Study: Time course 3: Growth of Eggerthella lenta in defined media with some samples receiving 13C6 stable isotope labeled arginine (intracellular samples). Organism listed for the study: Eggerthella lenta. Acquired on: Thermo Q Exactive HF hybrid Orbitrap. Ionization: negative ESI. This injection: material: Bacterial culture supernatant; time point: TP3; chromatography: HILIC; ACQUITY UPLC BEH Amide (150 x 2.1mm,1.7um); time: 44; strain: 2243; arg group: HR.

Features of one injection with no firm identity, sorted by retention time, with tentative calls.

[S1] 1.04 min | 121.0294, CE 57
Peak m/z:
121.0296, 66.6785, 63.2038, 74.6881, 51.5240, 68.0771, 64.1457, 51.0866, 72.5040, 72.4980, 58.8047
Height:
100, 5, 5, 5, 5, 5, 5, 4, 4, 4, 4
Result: The ion is C7H5O2-. A better scan would help confirm this.

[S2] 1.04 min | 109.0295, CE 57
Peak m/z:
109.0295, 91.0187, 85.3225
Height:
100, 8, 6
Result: Likely formula C6H6O2 ([M-H]-, ion C6H5O2-). A better scan would help confirm this. Estimated probability 0.80.
Structure candidates for C6H6O2 [M-H]-, most likely first: 33% Catechol, Oc1ccccc1O; 67% other

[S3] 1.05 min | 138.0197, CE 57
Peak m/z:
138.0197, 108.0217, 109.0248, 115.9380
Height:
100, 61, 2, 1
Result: Likely formula C6H5NO3 ([M-H]-, ion C6H4NO3-).

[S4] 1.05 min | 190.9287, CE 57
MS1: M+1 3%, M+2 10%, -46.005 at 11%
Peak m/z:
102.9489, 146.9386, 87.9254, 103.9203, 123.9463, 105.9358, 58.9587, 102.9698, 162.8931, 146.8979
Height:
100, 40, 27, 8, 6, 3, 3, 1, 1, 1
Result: Reads as inorganic or metal-containing ion. Estimated probability 0.80.

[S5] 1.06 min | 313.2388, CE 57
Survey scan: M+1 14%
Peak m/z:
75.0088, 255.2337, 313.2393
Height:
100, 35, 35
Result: Likely formula C18H34O4 ([M-H]-, ion C18H33O4-). Estimated probability 0.79.
Annotated peaks: 313.2393 C18H33O4- (precursor); 255.2337 C16H31O2-; 75.0088 C2H3O3-
Structure candidates for C18H34O4 [M-H]-, most likely first: 47% 2-hexadecanoyloxyacetic acid, CCCCCCCCCCCCCCCC(=O)OCC(=O)O; 53% other

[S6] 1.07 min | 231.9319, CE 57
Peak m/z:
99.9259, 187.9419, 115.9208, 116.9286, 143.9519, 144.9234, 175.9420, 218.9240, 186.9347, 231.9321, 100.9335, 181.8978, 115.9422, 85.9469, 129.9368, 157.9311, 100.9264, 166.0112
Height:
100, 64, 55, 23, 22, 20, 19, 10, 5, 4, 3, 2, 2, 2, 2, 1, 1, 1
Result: Reads as inorganic or metal-containing ion. Estimated probability 0.80.

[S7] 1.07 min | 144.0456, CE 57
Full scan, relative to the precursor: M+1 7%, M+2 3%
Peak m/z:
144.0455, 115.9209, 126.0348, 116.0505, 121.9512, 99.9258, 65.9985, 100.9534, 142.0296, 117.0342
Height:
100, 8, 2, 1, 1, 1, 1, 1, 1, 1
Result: Likely formula C9H7NO ([M-H]-, ion C9H6NO-).

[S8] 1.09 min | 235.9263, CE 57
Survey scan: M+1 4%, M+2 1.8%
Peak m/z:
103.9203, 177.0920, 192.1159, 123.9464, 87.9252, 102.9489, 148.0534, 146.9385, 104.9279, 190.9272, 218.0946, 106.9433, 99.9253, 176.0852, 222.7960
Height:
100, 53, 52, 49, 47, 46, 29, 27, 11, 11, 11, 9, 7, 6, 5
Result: Reads as inorganic or metal-containing ion. Estimated probability 0.80.
